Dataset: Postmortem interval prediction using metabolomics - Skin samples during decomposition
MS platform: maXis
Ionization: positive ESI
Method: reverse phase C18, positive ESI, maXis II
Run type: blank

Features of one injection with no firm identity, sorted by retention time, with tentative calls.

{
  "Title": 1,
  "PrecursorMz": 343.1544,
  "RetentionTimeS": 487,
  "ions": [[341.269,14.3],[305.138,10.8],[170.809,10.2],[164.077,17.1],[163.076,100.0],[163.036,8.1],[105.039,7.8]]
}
Tentatively Di(propylene glycol) dibenzoate, CC(COCC(C)OC(=O)c1ccccc1)OC(=O)c1ccccc1 (C20H22O5, [M+H]+). A better scan would help confirm this. (p = 0.53).
Fragment ions: 305.138 C17H21O5+ (C3H2 lost); 163.076 C10H11O2+
Candidates for C20H22O5 [M+H]+, with the chance of each: Di(propylene glycol) dibenzoate, CC(COCC(C)OC(=O)c1ccccc1)OC(=O)c1ccccc1 53%; 3-(3-benzoyloxypropoxy)propyl benzoate, O=C(OCCCOCCCOC(=O)c1ccccc1)c1ccccc1 9%; 2-(2-benzoyloxypropoxy)propyl benzoate, CC(COC(=O)c1ccccc1)OCC(C)OC(=O)c1ccccc1 9%; 3-(2-benzoyloxypropoxy)propyl benzoate, CC(COCCCOC(=O)c1ccccc1)OC(=O)c1ccccc1 3%; none of these 26%

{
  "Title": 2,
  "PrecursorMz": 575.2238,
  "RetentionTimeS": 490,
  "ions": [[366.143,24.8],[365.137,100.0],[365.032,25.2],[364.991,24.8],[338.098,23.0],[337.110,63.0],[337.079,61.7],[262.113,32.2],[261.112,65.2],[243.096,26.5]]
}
Likely formula C31H36O9 ([M+Na]+, ion C31H36NaO9+). A better scan would help confirm this. (p = 0.73).
Fragment ions: 337.110 C20H17O5+

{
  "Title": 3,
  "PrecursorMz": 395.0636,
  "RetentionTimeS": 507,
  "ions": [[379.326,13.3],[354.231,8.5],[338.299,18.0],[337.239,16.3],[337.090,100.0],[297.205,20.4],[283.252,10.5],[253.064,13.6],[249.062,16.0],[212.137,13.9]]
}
Formula candidates: C15H15N4O7S+ 0.19. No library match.

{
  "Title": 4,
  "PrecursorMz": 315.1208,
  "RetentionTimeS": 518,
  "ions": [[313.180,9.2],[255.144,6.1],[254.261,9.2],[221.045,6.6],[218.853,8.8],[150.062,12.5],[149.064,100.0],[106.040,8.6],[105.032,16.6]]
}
Ion formula C18H19O5+; adduct and structure open. A better scan would help confirm this. Some main peaks are unassigned, so the spectrum may be mixed.

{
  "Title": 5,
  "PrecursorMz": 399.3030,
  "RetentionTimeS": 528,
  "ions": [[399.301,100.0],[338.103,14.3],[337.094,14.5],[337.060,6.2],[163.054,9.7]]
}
Best ion formula, uncertain: C28H40Na+. This ion alone may not settle the call.

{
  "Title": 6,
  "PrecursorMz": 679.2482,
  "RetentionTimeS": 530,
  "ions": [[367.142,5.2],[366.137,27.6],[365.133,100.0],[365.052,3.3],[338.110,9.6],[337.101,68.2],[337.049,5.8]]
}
Formula candidates: C29H43O18+ 0.10. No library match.

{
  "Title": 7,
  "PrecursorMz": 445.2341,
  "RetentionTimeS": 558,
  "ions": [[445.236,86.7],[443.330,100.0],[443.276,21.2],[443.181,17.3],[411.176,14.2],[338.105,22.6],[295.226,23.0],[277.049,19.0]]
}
Best ion formula, uncertain: C20H39NaO7P+. A better scan would help confirm this. Some main peaks are unassigned, so the spectrum may be mixed.

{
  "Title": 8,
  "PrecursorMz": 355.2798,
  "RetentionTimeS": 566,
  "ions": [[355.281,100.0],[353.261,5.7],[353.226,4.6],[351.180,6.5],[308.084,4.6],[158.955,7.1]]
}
Best ion formula, uncertain: C21H39O4+. A better scan would help confirm this.

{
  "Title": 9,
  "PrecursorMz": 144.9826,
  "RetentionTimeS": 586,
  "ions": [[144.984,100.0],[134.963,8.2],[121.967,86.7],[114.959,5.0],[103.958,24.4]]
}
Best ion formula, uncertain: C5H2N2NaS+.

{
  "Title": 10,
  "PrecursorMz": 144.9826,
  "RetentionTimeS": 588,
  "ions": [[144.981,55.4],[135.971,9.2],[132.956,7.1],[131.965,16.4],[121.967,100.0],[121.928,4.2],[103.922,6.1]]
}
Reads as chromium adduct ion (CrC2H7NO3+). (p = 0.86)

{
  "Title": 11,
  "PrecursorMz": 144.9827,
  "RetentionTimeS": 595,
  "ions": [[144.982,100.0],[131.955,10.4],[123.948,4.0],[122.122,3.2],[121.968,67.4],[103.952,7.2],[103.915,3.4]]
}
Best ion formula, uncertain: C5H2N2NaS+.

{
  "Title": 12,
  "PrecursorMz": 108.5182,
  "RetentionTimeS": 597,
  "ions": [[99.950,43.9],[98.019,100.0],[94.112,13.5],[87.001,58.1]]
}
Reads as inorganic or metal-containing ion. A better scan would help confirm this. (p = 0.78)
